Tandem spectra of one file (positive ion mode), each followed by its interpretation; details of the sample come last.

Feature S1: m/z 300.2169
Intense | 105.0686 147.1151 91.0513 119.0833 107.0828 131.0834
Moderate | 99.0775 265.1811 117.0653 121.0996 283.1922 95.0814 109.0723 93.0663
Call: The ion is C16H30NO4+. Much of the strong signal is not assigned to this ion. RT = 15.7 min

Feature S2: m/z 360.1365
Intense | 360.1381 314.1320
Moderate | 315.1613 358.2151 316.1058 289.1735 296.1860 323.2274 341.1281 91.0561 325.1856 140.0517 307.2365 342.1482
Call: No formula scored well. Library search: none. RT = 15.7 min

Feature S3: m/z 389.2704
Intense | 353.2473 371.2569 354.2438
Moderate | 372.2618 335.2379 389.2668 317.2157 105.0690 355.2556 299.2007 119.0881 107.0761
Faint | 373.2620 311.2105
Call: Likely formula C24H36O4 ([M+H]+, ion C24H37O4+). Class: Steroids and steroid derivatives. RT = 15.8 min.
Annotated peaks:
- m/z 389.2668 C24H37O4+ precursor
- m/z 371.2569 C24H35O3+ loss of H2O
- m/z 353.2473 C24H33O2+ loss of 2 H2O
- m/z 299.2007 C20H27O2+ loss of C4H10O2
- m/z 105.0690 C8H9+

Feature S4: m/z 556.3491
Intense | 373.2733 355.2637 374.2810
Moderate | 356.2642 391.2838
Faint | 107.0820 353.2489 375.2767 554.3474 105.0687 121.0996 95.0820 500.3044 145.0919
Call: Likely formula C29H49NO9 ([M+H]+, ion C29H50NO9+). Class: Steroids and steroid derivatives. RT = 15.9 min.
Ranked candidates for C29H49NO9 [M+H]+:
- 31% CC(CCC(=O)O)C1CCC2C3C(O)CC4CC(OC(=O)NC(CO)(CO)CO)CCC4(C)C3CC(O)C12C
- 69% none of these
Annotated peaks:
- m/z 391.2838 C24H39O4+
- m/z 374.2810 C27H36N+
- m/z 373.2733 C24H37O3+

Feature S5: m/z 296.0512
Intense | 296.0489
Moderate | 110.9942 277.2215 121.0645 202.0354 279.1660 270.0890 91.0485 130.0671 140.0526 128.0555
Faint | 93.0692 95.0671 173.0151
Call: By mass alone: 121.0645 C8H9O+, 93.0692 C7H9+. No formula scored well. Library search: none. RT = 15.9 min

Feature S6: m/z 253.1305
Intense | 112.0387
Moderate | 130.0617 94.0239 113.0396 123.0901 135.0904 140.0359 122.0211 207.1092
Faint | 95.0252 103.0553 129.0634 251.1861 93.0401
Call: By mass alone: 135.0904 C8H11N2+, 112.0387 C5H6NO2+. No formula scored well. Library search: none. RT = 16.0 min

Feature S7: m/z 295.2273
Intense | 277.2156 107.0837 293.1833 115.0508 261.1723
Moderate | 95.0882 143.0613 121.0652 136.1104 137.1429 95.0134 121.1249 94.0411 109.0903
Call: Precursor loses H2O to 277.2156. No formula scored well. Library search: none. RT = 16.0 min

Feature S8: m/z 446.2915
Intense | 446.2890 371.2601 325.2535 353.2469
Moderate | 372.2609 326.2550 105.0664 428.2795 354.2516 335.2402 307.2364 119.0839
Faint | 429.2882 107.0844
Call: Precursor loses H2O to 428.2795. By mass alone: 107.0844 C8H11+. No formula scored well. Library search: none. RT = 16.0 min

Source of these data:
Organism or sample type: Microbacteriaceae
Instrument: micrOTOF-Q II
Study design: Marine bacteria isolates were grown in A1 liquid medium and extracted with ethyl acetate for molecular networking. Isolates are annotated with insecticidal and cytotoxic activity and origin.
Medium: A1 liquid medium
Extract: ethyl acetate
Method: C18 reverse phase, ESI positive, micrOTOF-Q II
Insecticidal activity class: C
Material: bacterial culture extract
Setting: marine, Antarctica
Title: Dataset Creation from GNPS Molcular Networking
Keywords: Marine, Bacteria
